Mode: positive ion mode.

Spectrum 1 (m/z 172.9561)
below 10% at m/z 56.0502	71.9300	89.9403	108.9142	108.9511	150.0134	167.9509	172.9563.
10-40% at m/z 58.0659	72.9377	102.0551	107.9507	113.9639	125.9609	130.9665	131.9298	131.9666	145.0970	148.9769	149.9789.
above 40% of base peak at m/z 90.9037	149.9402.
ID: Reads as inorganic or metal-containing ion. It comes off at 16.0 min.

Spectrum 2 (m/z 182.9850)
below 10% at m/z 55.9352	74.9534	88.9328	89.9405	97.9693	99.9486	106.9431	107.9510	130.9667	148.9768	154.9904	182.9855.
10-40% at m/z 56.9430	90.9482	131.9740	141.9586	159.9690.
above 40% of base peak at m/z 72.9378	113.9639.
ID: Reads as inorganic or metal-containing ion. It comes off at 16.0 min.

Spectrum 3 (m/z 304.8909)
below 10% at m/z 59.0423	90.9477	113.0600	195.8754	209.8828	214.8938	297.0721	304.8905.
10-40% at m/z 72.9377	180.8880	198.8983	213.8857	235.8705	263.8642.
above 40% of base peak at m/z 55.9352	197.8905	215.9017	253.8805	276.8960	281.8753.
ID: Reads as inorganic or metal-containing ion. It comes off at 16.0 min.

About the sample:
Sample origin: Mus musculus
Mass spectrometer: Q Exactive
Preparation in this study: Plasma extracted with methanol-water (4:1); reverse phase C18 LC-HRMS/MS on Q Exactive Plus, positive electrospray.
Health: healthy
Method: C18 positive, Q Exactive Plus
Strain: C57Bl/6j
Material: blood plasma
Extract: methanol-water (4:1)
Treatment: prebiotic
Data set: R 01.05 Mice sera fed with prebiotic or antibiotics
